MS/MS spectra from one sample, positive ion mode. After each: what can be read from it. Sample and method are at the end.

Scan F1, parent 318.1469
84.0806 | 99 C5H10N+; 86.0956 | 229 C5H12N+; 104.0527 | 322 C4H10NS+; 110.0708 | 112 C5H8N3+; 116.0702 | 999 C5H10NO2+
129.1031 | 110 C6H13N2O+ loss of C7H11NO3S; 130.0677 | 274 C6H12NS+ loss of C7H12N2O4; 173.1283 | 162 C8H17N2O2+ loss of C5H7NO2S; 175.0896 | 300 C7H15N2OS+ loss of C6H9NO3; 187.1066 | 247 C8H15N2O3+ loss of C5H9NOS
Assignment: Likely formula C13H23N3O4S ([M+H]+, ion C13H24N3O4S+). A better scan would help confirm this. Confidence 0.77. Elutes at 90 s.
Structure candidates for C13H23N3O4S [M+H]+, most likely first: 0.45 Met-Ala-Pro, CSCCC(N)C(=O)NC(C)C(=O)N1CCCC1C(=O)O; 0.55 other

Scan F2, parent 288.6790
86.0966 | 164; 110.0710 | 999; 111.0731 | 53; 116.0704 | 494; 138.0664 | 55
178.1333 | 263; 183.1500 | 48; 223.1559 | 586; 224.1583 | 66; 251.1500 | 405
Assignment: By mass alone: 86.0966 C5H12N+. Elutes at 151 s.

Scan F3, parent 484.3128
86.0961 | 325 C5H12N+; 127.0865 | 427 C6H11N2O+; 155.0813 | 718 C7H11N2O2+; 185.1645 | 236 C10H21N2O+; 197.1291 | 164 C10H17N2O2+
213.1597 | 174 C11H21N2O2+; 215.1391 | 999 C10H19N2O3+; 216.1420 | 131; 255.1346 | 108 C12H19N2O4+; 272.1600 | 673 C12H22N3O4+
Assignment: Tentatively CC(C)CC(NC(=O)C(N)C(C)C)C(=O)NCC(=O)N1CCCC1C(=O)NC(C(=O)O)C(C)C or a related isomer (C23H41N5O6, [M+H]+). Likely class: Polypeptides. Confidence 0.50. Elutes at 151 s.
Structure candidates for C23H41N5O6 [M+H]+, most likely first: 0.19 CC(C)CC(NC(=O)C(N)C(C)C)C(=O)NCC(=O)N1CCCC1C(=O)NC(C(=O)O)C(C)C; 0.04 CCC(C)C(NC(=O)C(N)C(C)C)C(=O)NCC(=O)N1CCCC1C(=O)NC(C(=O)O)C(C)C (in silico); 0.03 CCC(C)C(N)C(=O)NC(C(=O)NCC(=O)N1CCCC1C(=O)NC(C(=O)O)C(C)C)C(C)C (in silico); 0.74 other

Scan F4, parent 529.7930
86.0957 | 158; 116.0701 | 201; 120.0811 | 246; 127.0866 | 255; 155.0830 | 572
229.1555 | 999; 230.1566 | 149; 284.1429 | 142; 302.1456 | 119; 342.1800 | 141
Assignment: By mass alone: 120.0811 C8H10N+, 116.0701 C5H10NO2+, 86.0957 C5H12N+. Elutes at 176 s.

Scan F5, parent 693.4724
128.9548 | 110; 201.1602 | 195; 226.9571 | 126; 301.1789 | 365; 415.2806 | 999 C24H40NaO4+
416.2831 | 176; 417.2905 | 123; 433.2897 | 252 C24H42NaO5+; 492.1877 | 112; 557.1892 | 184
Assignment: Best ion formula, uncertain: C41H66NaO7+. Another ion of the same compound would help confirm this. Confidence 0.76. Elutes at 360 s.

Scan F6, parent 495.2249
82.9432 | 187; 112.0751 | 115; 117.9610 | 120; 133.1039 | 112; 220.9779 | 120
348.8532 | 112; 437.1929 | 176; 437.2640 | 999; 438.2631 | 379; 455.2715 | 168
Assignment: Unknown. Elutes at 360 s.

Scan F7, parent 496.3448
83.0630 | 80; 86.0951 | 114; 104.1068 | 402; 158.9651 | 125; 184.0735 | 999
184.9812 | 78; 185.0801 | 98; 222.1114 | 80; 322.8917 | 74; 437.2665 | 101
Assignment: By mass alone: 104.1068 C5H14NO+. Candidate ion formulas, none certain: C31H46NO4+ (43% of fragment height). Elutes at 372 s.

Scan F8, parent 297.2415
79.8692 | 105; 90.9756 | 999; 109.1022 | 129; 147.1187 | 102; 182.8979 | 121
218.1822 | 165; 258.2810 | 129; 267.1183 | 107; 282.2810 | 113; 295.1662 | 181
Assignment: Best ion formula, uncertain: C18H33O3+. A better scan would help confirm this. Much of the strong signal is not assigned to this ion. Elutes at 404 s.

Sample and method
Source: Treponema denticola
MS platform: maXis
Study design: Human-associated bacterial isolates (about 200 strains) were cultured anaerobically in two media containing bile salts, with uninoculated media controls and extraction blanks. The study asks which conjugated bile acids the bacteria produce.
Sample: strain: Treponema denticola ASLM; time: 72 h anaerobic incubation; medium: reinforced clostridial medium with bile salts; extract: methanol; method: polar C18 reverse phase, positive ESI, maXis Q-ToF; material: bacterial culture
Data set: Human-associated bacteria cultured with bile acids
